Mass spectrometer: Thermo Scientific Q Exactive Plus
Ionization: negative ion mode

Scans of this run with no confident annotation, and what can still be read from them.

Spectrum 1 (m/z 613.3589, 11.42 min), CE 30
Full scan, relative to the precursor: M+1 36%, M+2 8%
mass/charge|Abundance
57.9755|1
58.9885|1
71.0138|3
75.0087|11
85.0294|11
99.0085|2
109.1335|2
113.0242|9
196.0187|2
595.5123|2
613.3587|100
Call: Likely formula C32H54O11 ([M-H]-, ion C32H53O11-).
Peak formulas, by exact mass: 71.0138 C3H3O2-; 75.0087 C2H3O3-; 85.0294 C4H5O2-; 99.0085 C4H3O3-; 113.0242 C5H5O3-; 613.3587 C32H53O11- precursor

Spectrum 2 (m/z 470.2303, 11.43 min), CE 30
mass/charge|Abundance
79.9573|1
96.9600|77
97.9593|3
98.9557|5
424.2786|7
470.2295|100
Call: Likely formula C24H38O7S ([M-H]-, ion C24H37O7S-). Likely class: Steroids and steroid derivatives. What was isolated is the M+1 isotope of that ion.

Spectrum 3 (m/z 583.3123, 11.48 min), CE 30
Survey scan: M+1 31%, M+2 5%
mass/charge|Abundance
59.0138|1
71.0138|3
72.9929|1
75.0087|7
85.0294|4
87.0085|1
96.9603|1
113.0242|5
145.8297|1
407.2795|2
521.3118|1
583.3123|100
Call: [M-H]- of C30H48O11; a weak lead is CC(CCC(=O)O)C1CCC2C3C(OC4OC(C(=O)O)C(O)C(O)C4O)C(O)C4CC(O)CCC4(C)C3CCC12C or something close to it. Likely class: Steroids and steroid derivatives.
Structure candidates for C30H48O11 [M-H]-, most likely first: 0.08 CC(CCC(=O)O)C1CCC2C3C(OC4OC(C(=O)O)C(O)C(O)C4O)C(O)C4CC(O)CCC4(C)C3CCC12C; 0.05 Cholic acid glucuronide, CC(CCC(=O)O)C1CCC2C3C(O)CC4CC(OC5OC(C(=O)O)C(O)C(O)C5O)CCC4(C)C3CC(O)C12C; 0.04 hyocholate 6-O-(beta-glucuronate), CC(CCC(=O)O)C1CCC2C3C(O)C(OC4OC(C(=O)O)C(O)C(O)C4O)C4CC(O)CCC4(C)C3CCC12C; 0.04 hyocholoyl-24-O-(beta-glucuronate), CC(CCC(=O)OC1OC(C(=O)O)C(O)C(O)C1O)C1CCC2C3C(O)C(O)C4CC(O)CCC4(C)C3CCC12C; 0.79 something else
Peak formulas, by exact mass: 59.0138 C2H3O2-; 71.0138 C3H3O2-; 72.9929 C2HO3-; 75.0087 C2H3O3-; 85.0294 C4H5O2-; 87.0085 C3H3O3-; 113.0242 C5H5O3-; 407.2795 C24H39O5- (C6H8O6 lost); 521.3118 C29H45O8- (CH2O3 lost); 583.3123 C30H47O11- precursor

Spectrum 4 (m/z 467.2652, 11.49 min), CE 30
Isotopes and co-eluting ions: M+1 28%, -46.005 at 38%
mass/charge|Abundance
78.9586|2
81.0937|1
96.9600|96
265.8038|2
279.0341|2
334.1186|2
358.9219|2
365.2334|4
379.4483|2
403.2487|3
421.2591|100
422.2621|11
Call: Ion formula probably C25H39O8-.

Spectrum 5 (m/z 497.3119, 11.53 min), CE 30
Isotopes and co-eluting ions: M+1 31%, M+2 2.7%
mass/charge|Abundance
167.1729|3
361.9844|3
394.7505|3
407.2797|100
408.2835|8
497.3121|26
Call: Ion formula probably C27H45O8-.
Peak formulas, by exact mass: 407.2797 C24H39O5- (C3H6O3 lost); 497.3121 C27H45O8- precursor

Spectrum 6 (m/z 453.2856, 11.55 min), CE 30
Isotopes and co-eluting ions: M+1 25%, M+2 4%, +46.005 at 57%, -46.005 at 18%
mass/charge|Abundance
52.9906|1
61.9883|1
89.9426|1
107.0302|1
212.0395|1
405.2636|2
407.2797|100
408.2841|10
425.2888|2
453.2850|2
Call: Ion formula probably C25H41O7-.
Peak formulas, by exact mass: 407.2797 C24H39O5- (CH2O2 lost); 453.2850 C25H41O7- precursor

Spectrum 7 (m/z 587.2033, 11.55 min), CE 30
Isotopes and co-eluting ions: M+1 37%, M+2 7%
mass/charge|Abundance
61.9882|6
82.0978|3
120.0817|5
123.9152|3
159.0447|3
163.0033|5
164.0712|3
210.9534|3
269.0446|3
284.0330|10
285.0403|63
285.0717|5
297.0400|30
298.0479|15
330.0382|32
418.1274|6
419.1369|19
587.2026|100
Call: Tentative formulas, best first: C32H31N2O9- (85% of fragment height). If right, neutral C32H32N2O9, [M-H]-. If C32H31N2O9-: fragment formulas: 297.0400 C16H9O6-, 285.0403 C15H9O6-, 269.0446 C15H9O5-, 164.0712 C9H10NO2-, 159.0447 C10H7O2-, 120.0817 C8H10N-.

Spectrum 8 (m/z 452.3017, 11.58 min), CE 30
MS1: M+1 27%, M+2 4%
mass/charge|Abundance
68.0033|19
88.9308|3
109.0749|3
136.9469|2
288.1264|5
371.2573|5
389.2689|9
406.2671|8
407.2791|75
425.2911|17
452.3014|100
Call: Neutral losses: HCN to 425.2911, CH3NO to 407.2791. Tentative formulas, best first: C25H42NO6- (48% of fragment height). If right, neutral C25H43NO6, [M-H]-. If C25H42NO6-: peaks explained: 425.2911 C24H41O6-, 407.2791 C24H39O5-, 389.2689 C24H37O4-.

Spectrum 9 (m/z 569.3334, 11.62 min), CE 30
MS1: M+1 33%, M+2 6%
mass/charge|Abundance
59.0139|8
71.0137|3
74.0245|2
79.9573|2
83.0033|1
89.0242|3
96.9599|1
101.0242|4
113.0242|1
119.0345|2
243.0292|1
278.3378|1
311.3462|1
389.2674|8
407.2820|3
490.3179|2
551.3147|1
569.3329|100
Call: Likely formula C30H50O10 ([M-H]-, ion C30H49O10-).

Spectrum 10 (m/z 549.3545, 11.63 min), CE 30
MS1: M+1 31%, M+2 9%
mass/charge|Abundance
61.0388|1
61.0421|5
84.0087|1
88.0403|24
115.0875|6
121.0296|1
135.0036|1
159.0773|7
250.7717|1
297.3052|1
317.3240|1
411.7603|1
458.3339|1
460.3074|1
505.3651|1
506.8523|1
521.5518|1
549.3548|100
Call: Ion formula probably C30H49N2O7-.
Peak formulas, by exact mass: 88.0403 C3H6NO2-; 115.0875 C5H11N2O-; 159.0773 C6H11N2O3-; 460.3074 C27H42NO5- (C3H7NO2 lost); 505.3651 C29H49N2O5- (CO2 lost); 549.3548 C30H49N2O7- precursor

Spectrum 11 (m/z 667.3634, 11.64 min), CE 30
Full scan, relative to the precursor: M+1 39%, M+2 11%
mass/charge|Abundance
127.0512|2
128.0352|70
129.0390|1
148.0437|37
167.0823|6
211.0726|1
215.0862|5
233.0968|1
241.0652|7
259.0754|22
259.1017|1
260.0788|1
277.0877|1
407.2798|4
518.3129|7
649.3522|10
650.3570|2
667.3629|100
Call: Neutral losses: H2O to 649.3522. Tentative formulas, best first: C34H55N2O9S- (89% of fragment height). If right, neutral C34H56N2O9S, [M-H]-. If C34H55N2O9S-: main product ions: 649.3522 C34H53N2O8S-, 518.3129 C29H44NO7-, 407.2798 C24H39O5-, 167.0823 C8H11N2O2-, 148.0437 C5H10NO2S-, 128.0352 C5H6NO3-.

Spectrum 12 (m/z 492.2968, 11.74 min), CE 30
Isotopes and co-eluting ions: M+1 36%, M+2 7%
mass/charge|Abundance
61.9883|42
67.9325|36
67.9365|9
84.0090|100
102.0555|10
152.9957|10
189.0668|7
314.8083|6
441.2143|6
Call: Ion formula probably C27H42NO7-. Another ion of the same compound would help confirm this.
Peak formulas, by exact mass: 84.0090 C3H2NO2-; 102.0555 C4H8NO2-

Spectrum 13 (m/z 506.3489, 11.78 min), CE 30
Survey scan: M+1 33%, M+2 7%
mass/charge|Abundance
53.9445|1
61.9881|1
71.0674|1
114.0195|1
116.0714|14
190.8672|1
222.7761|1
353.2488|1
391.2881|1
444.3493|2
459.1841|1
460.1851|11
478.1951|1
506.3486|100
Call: Likely Val-CA, CC(C)C(NC(=O)CCC(C)C1CCC2C3C(O)CC4CC(O)CCC4(C)C3CC(O)C12C)C(=O)O or a close isomer (C29H49NO6, [M-H]-). Likely class: Steroids and steroid derivatives.
Structure candidates for C29H49NO6 [M-H]-, most likely first: 0.12 Val-CA, CC(C)C(NC(=O)CCC(C)C1CCC2C3C(O)CC4CC(O)CCC4(C)C3CC(O)C12C)C(=O)O; 0.88 something else
Peak formulas, by exact mass: 114.0195 C4H4NO3-; 116.0714 C5H10NO2-; 444.3493 C28H46NO3- (CH2O3 lost); 506.3486 C29H48NO6- precursor

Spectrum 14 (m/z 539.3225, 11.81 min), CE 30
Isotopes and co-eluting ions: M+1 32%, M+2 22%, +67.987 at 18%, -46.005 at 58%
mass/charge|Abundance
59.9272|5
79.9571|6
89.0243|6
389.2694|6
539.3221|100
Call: Ion formula probably C29H47O9-.
Peak formulas, by exact mass: 89.0243 C3H5O3-; 389.2694 C24H37O4- (C5H10O5 lost); 539.3221 C29H47O9- precursor

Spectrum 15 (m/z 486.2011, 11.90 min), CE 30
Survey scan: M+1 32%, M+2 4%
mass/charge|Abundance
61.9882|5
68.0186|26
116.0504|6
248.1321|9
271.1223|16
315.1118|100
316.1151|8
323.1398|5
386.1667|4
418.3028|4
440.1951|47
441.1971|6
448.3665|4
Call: Ion formula probably C26H29N3NaO5-. Another ion of the same compound would help confirm this.
Peak formulas, by exact mass: 116.0504 C8H6N-; 271.1223 C17H16N2Na-; 315.1118 C18H16N2NaO2- (C8H13NO3 lost); 323.1398 C19H19N2O3- (C7H10NNaO2 lost); 440.1951 C25H27N3NaO3- (CH2O2 lost)
